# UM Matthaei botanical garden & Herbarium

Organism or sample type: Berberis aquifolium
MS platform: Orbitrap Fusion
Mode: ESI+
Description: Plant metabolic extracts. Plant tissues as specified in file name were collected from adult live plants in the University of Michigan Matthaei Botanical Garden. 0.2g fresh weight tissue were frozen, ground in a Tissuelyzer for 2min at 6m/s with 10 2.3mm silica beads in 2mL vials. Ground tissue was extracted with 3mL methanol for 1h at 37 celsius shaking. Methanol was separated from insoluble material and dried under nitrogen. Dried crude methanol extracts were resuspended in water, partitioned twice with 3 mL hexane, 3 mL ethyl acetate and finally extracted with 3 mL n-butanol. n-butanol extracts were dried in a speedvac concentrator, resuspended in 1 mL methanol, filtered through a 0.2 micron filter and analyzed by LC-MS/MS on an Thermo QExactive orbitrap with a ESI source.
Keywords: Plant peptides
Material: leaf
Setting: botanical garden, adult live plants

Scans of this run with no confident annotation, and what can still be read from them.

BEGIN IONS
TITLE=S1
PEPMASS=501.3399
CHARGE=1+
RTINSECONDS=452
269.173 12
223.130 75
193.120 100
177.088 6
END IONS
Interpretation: Candidate ion formulas, none certain: C25H50NaO8+ (100% of fragment height). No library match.

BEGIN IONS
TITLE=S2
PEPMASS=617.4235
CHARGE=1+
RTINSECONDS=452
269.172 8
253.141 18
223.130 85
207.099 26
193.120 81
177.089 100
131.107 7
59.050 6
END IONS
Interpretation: Low-mass fragments fit 131.107 C7H15O2+, 59.050 C3H7O+. No formula scored well. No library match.

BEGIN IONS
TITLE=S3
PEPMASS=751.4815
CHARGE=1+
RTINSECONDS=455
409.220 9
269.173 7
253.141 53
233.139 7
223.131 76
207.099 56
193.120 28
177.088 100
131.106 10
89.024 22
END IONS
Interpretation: Low-mass fragments fit 89.024 C3H5O3+. No formula scored well. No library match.

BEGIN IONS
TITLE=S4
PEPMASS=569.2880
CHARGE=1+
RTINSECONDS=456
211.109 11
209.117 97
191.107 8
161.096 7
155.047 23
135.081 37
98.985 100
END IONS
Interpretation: Low-mass fragments fit 135.081 C9H11O+. Candidate ion formulas, none certain: C34H42NaO6+ (96% of fragment height). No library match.

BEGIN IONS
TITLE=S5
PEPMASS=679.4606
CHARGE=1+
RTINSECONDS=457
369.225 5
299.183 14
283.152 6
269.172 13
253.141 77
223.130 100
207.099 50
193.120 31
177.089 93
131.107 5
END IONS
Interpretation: [M+Na]+ of C33H68O12, probably PPG (11), CC(O)COC(C)COC(C)COC(C)COC(C)COC(C)COC(C)COC(C)COC(C)COC(C)COC(C)CO. This ion alone may not settle the call.
Peak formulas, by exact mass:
299.183: C14H28NaO5+
269.172: C13H26NaO4+
131.107: C7H15O2+

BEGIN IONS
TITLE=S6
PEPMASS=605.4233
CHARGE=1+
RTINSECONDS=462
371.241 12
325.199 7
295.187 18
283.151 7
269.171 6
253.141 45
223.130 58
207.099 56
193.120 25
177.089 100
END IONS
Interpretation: Tentatively Polidocanol, CCCCCCCCCCCCOCCOCCOCCOCCOCCOCCOCCOCCOCCO or a related isomer (C30H62O10, [M+Na]+). This ion alone may not settle the call.
Peak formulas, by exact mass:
371.241: C18H36NaO6+

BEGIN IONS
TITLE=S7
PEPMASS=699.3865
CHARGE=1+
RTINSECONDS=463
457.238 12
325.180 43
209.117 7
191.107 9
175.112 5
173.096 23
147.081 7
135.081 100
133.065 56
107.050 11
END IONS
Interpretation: Tentatively CCCCOCC(O)COc1ccc(C(C)(C)c2ccc(OCC(O)COc3ccc(C(C)(C)c4ccc(OCC5CO5)cc4)cc3)cc2)cc1 or a related isomer (C43H54O8, [M+H]+). Class: Benzene and substituted derivatives.
Peak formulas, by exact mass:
457.238: C30H33O4+
325.180: C21H25O3+
209.117: C12H17O3+
191.107: C12H15O2+
175.112: C12H15O+
173.096: C12H13O+
147.081: C10H11O+
135.081: C9H11O+
133.065: C9H9O+
107.050: C7H7O+
Chance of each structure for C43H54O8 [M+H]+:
40% CCCCOCC(O)COc1ccc(C(C)(C)c2ccc(OCC(O)COc3ccc(C(C)(C)c4ccc(OCC5CO5)cc4)cc3)cc2)cc1
12% CC(C)COCC(O)COc1ccc(C(C)(C)c2ccc(OCC(O)COc3ccc(C(C)(C)c4ccc(OCC5CO5)cc4)cc3)cc2)cc1
48% none of these

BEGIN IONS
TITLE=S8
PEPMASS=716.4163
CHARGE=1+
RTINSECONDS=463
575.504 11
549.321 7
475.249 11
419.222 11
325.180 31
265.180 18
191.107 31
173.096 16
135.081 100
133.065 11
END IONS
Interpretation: Tentatively CCCCOCC(O)COc1ccc(C(C)(C)c2ccc(OCC(O)COc3ccc(C(C)(C)c4ccc(OCC5CO5)cc4)cc3)cc2)cc1 or a related isomer (C43H54O8, [M+NH4]+). Class: Benzene and substituted derivatives.
Peak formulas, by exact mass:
549.321: C34H45O6+ loss of C9H13NO2
475.249: C30H35O5+
419.222: C27H31O4+
325.180: C21H25O3+
265.180: C16H25O3+
191.107: C12H15O2+
173.096: C12H13O+
135.081: C9H11O+
133.065: C9H9O+
Chance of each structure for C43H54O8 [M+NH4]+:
37% CCCCOCC(O)COc1ccc(C(C)(C)c2ccc(OCC(O)COc3ccc(C(C)(C)c4ccc(OCC5CO5)cc4)cc3)cc2)cc1
15% CC(C)COCC(O)COc1ccc(C(C)(C)c2ccc(OCC(O)COc3ccc(C(C)(C)c4ccc(OCC5CO5)cc4)cc3)cc2)cc1
48% none of these

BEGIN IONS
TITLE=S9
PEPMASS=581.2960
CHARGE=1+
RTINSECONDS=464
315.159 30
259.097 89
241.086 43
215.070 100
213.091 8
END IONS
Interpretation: Candidate ion formulas, none certain: C30H45O11+ (98% of fragment height). Under C30H45O11+: peaks explained: 315.159 C19H23O4+, 259.097 C15H15O4+, 241.086 C15H13O3+, 215.070 C13H11O3+, 213.091 C14H13O2+. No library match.

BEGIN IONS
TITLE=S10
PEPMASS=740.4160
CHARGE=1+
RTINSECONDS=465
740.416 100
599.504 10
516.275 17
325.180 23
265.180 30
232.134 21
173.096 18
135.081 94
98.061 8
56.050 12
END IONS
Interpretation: Ion formula probably C45H58NO8+.
Peak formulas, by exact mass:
740.416: C45H58NO8+ precursor
516.275: C32H38NO5+
325.180: C21H25O3+
265.180: C16H25O3+
232.134: C14H18NO2+
173.096: C12H13O+
135.081: C9H11O+
98.061: C5H8NO+
56.050: C3H6N+

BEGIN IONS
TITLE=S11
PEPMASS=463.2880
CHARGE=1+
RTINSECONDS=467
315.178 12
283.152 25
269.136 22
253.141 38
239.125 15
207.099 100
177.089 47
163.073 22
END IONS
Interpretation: Ion formula probably C19H39N6O7+.
Peak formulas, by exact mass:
315.178: C12H23N6O4+ loss of C7H16O3
283.152: C10H23N2O7+ loss of C9H16N4
269.136: C9H21N2O7+ loss of C10H18N4
207.099: C8H11N6O+
177.089: C7H9N6+
163.073: C6H7N6+

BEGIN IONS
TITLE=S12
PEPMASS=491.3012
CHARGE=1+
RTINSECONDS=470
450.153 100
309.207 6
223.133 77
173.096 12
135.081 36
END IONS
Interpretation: Composition C28H43O7+; not identified further. Class: Benzene and substituted derivatives.
Peak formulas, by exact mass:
309.207: C18H29O4+ loss of C10H14O3
223.133: C13H19O3+
173.096: C12H13O+
135.081: C9H11O+

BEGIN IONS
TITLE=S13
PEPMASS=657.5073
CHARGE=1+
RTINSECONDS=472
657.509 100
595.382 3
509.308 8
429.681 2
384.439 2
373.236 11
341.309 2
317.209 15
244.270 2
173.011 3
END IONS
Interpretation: Ion formula probably C39H70NaO6+.
Peak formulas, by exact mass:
657.509: C39H70NaO6+ precursor
373.236: C21H34NaO4+
317.209: C18H30NaO3+

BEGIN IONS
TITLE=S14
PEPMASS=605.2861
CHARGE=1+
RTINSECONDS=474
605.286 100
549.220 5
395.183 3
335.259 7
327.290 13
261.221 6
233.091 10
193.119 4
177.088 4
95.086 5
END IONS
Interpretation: Likely formula C30H47O9P ([M+Na]+, ion C30H47NaO9P+). This ion alone may not settle the call.
Peak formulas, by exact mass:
605.286: C30H47NaO9P+ precursor
549.220: C26H39NaO9P+ loss of C4H8
335.259: C21H35O3+
327.290: C20H39O3+
233.091: C8H19NaO4P+
177.088: C9H14NaO2+
95.086: C7H11+

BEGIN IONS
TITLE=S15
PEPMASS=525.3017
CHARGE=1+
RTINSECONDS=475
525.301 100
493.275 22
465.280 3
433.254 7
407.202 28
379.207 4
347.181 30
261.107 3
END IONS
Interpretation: Losses from the precursor: CH4O to 493.275, C2H4O2 to 465.280. Candidate ion formulas, none certain: C23H45N2O11+ (96% of fragment height). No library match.

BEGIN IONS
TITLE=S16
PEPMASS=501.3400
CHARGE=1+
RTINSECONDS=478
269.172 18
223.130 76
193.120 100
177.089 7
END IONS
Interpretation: Candidate ion formulas, none certain: C25H50NaO8+ (100% of fragment height). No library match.

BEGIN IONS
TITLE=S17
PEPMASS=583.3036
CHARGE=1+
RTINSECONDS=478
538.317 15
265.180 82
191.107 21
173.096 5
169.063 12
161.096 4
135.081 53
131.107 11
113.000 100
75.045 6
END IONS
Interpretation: Likely formula C30H47O9P ([M+H]+, ion C30H48O9P+). Class: Benzene and substituted derivatives.
Peak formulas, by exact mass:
265.180: C16H25O3+
191.107: C12H15O2+
173.096: C12H13O+
169.063: C5H14O4P+
161.096: C11H13O+
135.081: C9H11O+
131.107: C7H15O2+
113.000: CH6O4P+
75.045: C3H7O2+
Chance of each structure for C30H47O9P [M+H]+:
16% CCCCOCC(O)COc1ccc(C(C)(C)c2ccc(OCC(O)COP(=O)(OC)OCCCC)cc2)cc1 (in silico)
84% none of these

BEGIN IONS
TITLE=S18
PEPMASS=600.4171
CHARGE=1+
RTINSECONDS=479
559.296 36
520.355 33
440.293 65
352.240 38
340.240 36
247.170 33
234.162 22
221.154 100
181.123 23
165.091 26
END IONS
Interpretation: Candidate ion formulas, none certain: C36H59NO4P+ (94% of fragment height). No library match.

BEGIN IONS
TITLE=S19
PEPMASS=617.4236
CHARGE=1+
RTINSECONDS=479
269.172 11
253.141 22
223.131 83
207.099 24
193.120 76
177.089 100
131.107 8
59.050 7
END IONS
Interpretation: Low-mass fragments fit 131.107 C7H15O2+, 59.050 C3H7O+. No formula scored well. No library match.

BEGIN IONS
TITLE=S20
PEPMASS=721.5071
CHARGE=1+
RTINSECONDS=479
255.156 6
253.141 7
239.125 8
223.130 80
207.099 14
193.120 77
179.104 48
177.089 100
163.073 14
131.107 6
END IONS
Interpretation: Low-mass fragments fit 131.107 C7H15O2+. Candidate ion formulas, none certain: C36H74NaO12+ (100% of fragment height). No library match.

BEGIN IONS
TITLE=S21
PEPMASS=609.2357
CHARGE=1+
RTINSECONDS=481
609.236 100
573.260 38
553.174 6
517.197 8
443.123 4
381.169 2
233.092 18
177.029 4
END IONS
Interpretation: Losses from the precursor: HCl to 573.260, C4H8 to 553.174. No formula scored well. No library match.

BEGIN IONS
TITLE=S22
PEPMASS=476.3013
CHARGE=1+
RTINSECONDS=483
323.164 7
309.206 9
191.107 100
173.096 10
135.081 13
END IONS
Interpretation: [M+NH4]+ of C27H38O6, probably CCCCOCCOCC(O)COc1ccc(C(C)(C)c2ccc(OCC3CO3)cc2)cc1. Class: Benzene and substituted derivatives.
Peak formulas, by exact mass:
309.206: C18H29O4+ from *C(C)(C)c1ccc(OCC(O)COCCOCCCC)cc1
191.107: C12H15O2+ from *C(C)(C)c1ccc(OCC2CO2)cc1
173.096: C12H13O+
135.081: C9H11O+
Chance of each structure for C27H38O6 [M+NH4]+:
78% CCCCOCCOCC(O)COc1ccc(C(C)(C)c2ccc(OCC3CO3)cc2)cc1
22% none of these

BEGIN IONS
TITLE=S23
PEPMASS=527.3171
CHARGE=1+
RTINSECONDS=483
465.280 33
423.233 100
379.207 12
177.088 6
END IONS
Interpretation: Candidate ion formulas, none certain: C30H48NaO4S+ (100% of fragment height). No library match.

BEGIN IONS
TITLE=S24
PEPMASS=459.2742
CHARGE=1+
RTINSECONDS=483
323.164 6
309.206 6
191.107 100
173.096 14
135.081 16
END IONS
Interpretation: [M+H]+ of C27H38O6, probably CCCCOCCOCC(O)COc1ccc(C(C)(C)c2ccc(OCC3CO3)cc2)cc1. Class: Benzene and substituted derivatives.
Peak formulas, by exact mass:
309.206: C18H29O4+ from *C(C)(C)c1ccc(OCC(O)COCCOCCCC)cc1
191.107: C12H15O2+ from *C(C)(C)c1ccc(OCC2CO2)cc1
173.096: C12H13O+
135.081: C9H11O+
Chance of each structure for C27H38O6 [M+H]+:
70% CCCCOCCOCC(O)COc1ccc(C(C)(C)c2ccc(OCC3CO3)cc2)cc1
30% none of these

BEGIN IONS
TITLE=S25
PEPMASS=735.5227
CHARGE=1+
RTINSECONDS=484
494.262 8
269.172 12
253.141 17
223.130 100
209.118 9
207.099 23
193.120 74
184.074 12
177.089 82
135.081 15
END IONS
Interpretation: Candidate ion formulas, none certain: C37H76NaO12+ (91% of fragment height). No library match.

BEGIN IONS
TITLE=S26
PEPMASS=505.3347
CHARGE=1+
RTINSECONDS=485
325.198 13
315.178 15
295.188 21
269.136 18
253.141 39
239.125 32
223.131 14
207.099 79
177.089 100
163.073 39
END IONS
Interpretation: Ion formula probably C22H45N6O7+.
Peak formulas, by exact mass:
325.198: C13H29N2O7+ loss of C9H16N4
315.178: C12H23N6O4+ loss of C10H22O3
295.188: C12H27N2O6+
223.131: C9H15N6O+
207.099: C8H11N6O+
177.089: C7H9N6+
163.073: C6H7N6+

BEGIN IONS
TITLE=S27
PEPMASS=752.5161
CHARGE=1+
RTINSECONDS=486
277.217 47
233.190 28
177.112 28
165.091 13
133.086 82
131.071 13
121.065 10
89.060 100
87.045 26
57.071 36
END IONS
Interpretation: [M+NH4]+ of C38H70O13, probably CC(C)(C)CC(C)(C)c1ccc(OCCOCCOCCOCCOCCOCCOCCOCCOCCOCCOCCOCCO)cc1. Class: Benzene and substituted derivatives.
Peak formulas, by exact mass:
277.217: C18H29O2+ from *CCOCCOc1ccc(C(C)(C)CC(C)(C)C)cc1
233.190: C16H25O+ from *CCOc1ccc(C(C)(C)CC(C)(C)C)cc1
177.112: C8H17O4+ from *CCOCCOCCOCCO
165.091: C10H13O2+
133.086: C6H13O3+ from *CCOCCOCCO
131.071: C6H11O3+
121.065: C8H9O+
89.060: C4H9O2+ from *CCOCCO
87.045: C4H7O2+
57.071: C4H9+ from *C(C)(C)C
Chance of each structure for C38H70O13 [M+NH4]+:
74% CC(C)(C)CC(C)(C)c1ccc(OCCOCCOCCOCCOCCOCCOCCOCCOCCOCCOCCOCCO)cc1
4% CCCCCCCCc1ccc(OCCOCCOCCOCCOCCOCCOCCOCCOCCOCCOCCOCCO)cc1
22% none of these

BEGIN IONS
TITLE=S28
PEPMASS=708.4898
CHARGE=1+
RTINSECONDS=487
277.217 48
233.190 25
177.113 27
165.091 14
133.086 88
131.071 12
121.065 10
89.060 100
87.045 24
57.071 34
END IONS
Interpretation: Tentatively Octoxynol-11, CC(C)(C)CC(C)(C)c1ccc(OCCOCCOCCOCCOCCOCCOCCOCCOCCOCCOCCO)cc1 (C36H66O12, [M+NH4]+). Class: Benzene and substituted derivatives.
Peak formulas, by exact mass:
277.217: C18H29O2+
233.190: C16H25O+
177.113: C8H17O4+
165.091: C10H13O2+
133.086: C6H13O3+
131.071: C6H11O3+
121.065: C8H9O+
89.060: C4H9O2+
87.045: C4H7O2+
57.071: C4H9+
Chance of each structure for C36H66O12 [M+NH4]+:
65% Octoxynol-11, CC(C)(C)CC(C)(C)c1ccc(OCCOCCOCCOCCOCCOCCOCCOCCOCCOCCOCCO)cc1
3% CCCCCCCCc1ccc(OCCOCCOCCOCCOCCOCCOCCOCCOCCOCCOCCO)cc1
32% none of these

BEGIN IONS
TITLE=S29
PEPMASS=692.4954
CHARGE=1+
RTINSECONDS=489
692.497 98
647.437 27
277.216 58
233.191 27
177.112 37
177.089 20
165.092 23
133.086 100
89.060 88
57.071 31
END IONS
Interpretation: Likely formula C36H66O11 ([M+NH4]+, ion C36H70NO11+). A better scan would help confirm this.
Peak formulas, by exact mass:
692.497: C36H70NO11+ precursor
647.437: C34H63O11+ loss of C2H7N
277.216: C18H29O2+
233.191: C16H25O+
177.112: C8H17O4+
165.092: C10H13O2+
133.086: C6H13O3+
89.060: C4H9O2+
57.071: C4H9+

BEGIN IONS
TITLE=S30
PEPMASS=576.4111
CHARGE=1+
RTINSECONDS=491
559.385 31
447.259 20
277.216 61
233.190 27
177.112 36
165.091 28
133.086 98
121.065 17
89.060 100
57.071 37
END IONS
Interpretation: Tentatively Anapoe-X-114, CC(C)(C)CC(C)(C)c1ccc(OCCOCCOCCOCCOCCOCCOCCOCCO)cc1 (C30H54O9, [M+NH4]+).
Peak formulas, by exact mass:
559.385: C30H55O9+ loss of NH3
447.259: C22H39O9+ loss of C8H19N
277.216: C18H29O2+
233.190: C16H25O+
177.112: C8H17O4+
165.091: C10H13O2+
133.086: C6H13O3+
121.065: C8H9O+
89.060: C4H9O2+
57.071: C4H9+
Chance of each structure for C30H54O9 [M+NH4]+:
54% Anapoe-X-114, CC(C)(C)CC(C)(C)c1ccc(OCCOCCOCCOCCOCCOCCOCCOCCO)cc1
11% CCCCCCCCc1ccc(OCCOCCOCCOCCOCCOCCOCCOCCO)cc1
35% none of these

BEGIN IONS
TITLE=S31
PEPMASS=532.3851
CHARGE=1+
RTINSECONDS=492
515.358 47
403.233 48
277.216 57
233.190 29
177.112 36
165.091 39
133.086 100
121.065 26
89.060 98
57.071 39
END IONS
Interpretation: [M+NH4]+ of C28H50O8, probably CC(C)(C)CC(C)(C)c1ccc(OCCOCCOCCOCCOCCOCCOCCO)cc1. Class: Benzene and substituted derivatives.
Peak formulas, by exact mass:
515.358: C28H51O8+ loss of NH3
403.233: C20H35O8+ from *c1ccc(OCCOCCOCCOCCOCCOCCOCCO)cc1
277.216: C18H29O2+ from *CCOCCOc1ccc(C(C)(C)CC(C)(C)C)cc1
233.190: C16H25O+ from *CCOc1ccc(C(C)(C)CC(C)(C)C)cc1
165.091: C10H13O2+
121.065: C8H9O+
57.071: C4H9+ from *C(C)(C)C
Chance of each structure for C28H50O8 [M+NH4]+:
79% CC(C)(C)CC(C)(C)c1ccc(OCCOCCOCCOCCOCCOCCOCCO)cc1
21% none of these

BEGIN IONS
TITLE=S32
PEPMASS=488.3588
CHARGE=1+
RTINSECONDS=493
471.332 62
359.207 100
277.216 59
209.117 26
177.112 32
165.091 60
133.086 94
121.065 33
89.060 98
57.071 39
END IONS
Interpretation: [M+NH4]+ of C26H46O7, probably CC(C)(C)CC(C)(C)c1ccc(OCCOCCOCCOCCOCCOCCO)cc1. Class: Benzene and substituted derivatives.
Peak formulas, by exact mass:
471.332: C26H47O7+ loss of NH3
359.207: C18H31O7+ from *c1ccc(OCCOCCOCCOCCOCCOCCO)cc1
209.117: C12H17O3+
165.091: C10H13O2+
121.065: C8H9O+
57.071: C4H9+ from *C(C)(C)C
Chance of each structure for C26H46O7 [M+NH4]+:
78% CC(C)(C)CC(C)(C)c1ccc(OCCOCCOCCOCCOCCOCCO)cc1
22% none of these

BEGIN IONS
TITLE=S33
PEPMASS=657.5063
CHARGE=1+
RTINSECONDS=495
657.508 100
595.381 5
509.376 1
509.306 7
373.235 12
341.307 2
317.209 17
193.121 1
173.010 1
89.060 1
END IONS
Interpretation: Ion formula probably C39H70NaO6+.
Peak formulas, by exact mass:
657.508: C39H70NaO6+ precursor
373.235: C21H34NaO4+
341.307: C21H41O3+
317.209: C18H30NaO3+
193.121: C10H18NaO2+

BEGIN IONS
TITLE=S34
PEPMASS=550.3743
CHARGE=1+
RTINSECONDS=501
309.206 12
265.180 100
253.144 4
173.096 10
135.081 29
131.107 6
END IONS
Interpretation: Tentatively CCCCOCCOCC(O)COc1ccc(C(C)(C)c2ccc(OCC(O)COCCCC)cc2)cc1 (C31H48O7, [M+NH4]+). Class: Benzene and substituted derivatives.
Peak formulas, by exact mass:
309.206: C18H29O4+
265.180: C16H25O3+
253.144: C14H21O4+
173.096: C12H13O+
135.081: C9H11O+
131.107: C7H15O2+
Chance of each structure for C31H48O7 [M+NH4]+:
65% CCCCOCCOCC(O)COc1ccc(C(C)(C)c2ccc(OCC(O)COCCCC)cc2)cc1
3% CC(C)COCCOCC(O)COc1ccc(C(C)(C)c2ccc(OCC(O)COCC(C)C)cc2)cc1 (in silico)
32% none of these
